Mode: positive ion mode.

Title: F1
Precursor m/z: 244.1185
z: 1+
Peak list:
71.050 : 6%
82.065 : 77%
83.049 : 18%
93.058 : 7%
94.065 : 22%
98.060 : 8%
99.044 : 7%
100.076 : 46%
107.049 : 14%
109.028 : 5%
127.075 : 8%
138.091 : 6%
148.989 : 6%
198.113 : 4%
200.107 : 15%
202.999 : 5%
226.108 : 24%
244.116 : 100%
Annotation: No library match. Formula candidates: C11H18NO5+ (87% of fragment height). Top candidate: [M+H]+ of C11H17NO5. Assuming C11H18NO5+: assigned ions: 226.108 C11H16NO4+, 100.076 C5H10NO+, 82.065 C5H8N+. Losses from the precursor: H2O to 226.108, C6H10O4 to 98.060, C6H10O5 to 82.065. It comes off at 0.7 min.

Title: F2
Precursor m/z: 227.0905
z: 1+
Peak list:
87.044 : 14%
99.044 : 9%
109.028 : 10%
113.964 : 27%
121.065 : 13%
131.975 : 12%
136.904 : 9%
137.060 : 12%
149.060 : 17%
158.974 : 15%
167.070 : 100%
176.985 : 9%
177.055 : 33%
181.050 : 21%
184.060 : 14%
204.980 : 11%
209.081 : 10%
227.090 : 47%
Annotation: Assigned ions: 177.055 C10H9O3+, 167.070 C9H11O3+. Likely formula C11H14O5 ([M+H]+, ion C11H15O5+). (p = 0.88). It comes off at 0.5 min.

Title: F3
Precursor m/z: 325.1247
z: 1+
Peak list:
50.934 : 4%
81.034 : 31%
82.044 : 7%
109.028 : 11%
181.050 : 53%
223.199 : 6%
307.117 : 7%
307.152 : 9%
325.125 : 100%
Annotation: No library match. Formula candidates: C14H22NaO7+ (65% of fragment height). Top candidate: [M+Na]+ of C14H22O7. Assuming C14H22NaO7+: fragments: 181.050 C9H9O4+, 109.028 C6H5O2+, 81.034 C5H5O+. It comes off at 1.6 min.

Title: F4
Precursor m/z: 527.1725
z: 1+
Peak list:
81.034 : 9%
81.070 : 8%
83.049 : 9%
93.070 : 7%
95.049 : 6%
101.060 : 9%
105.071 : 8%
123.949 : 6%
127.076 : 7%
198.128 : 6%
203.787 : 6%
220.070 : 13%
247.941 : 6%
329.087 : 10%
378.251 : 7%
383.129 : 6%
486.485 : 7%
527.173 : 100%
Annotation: Main product ions: 329.087 C14H17O9+, 105.071 C8H9+, 101.060 C5H9O2+, 83.049 C5H7O+, 81.070 C6H9+, 81.034 C5H5O+. Ion formula probably C22H32NaO13+. (p = 0.81). It comes off at 2.5 min.

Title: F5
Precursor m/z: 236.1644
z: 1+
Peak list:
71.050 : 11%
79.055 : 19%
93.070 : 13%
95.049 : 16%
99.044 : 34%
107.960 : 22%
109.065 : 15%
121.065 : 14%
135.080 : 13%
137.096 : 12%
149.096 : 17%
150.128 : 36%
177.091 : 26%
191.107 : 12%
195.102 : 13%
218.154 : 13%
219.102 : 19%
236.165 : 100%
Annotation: The ion is C14H22NO2+. A better scan would help confirm this. (p = 0.92). It comes off at 2.7 min.

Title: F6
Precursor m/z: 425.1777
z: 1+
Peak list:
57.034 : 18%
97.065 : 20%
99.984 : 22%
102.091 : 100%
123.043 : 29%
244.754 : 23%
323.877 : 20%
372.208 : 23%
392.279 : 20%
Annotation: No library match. No formula scored well. Fragments with one fitting formula: 102.091 C5H12NO+, 97.065 C6H9O+, 57.034 C3H5O+. It comes off at 2.3 min.

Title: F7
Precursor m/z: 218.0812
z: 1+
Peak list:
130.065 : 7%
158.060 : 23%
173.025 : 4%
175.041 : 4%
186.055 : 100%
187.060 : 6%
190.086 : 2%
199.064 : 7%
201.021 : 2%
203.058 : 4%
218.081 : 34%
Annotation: Fragment formulas: 186.055 C11H8NO2+, 158.060 C10H8NO+, 130.065 C9H8N+. Likely formula C12H11NO3 ([M+H]+, ion C12H12NO3+). (p = 0.85). It comes off at 0.9 min.

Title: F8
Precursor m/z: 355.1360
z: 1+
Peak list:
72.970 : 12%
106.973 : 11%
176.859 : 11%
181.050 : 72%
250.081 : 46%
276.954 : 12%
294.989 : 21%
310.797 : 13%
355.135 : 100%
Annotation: Ion formula probably C15H24NaO8+. (p = 0.50). It comes off at 1.7 min.

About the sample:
Acquired on: Q Exactive
Run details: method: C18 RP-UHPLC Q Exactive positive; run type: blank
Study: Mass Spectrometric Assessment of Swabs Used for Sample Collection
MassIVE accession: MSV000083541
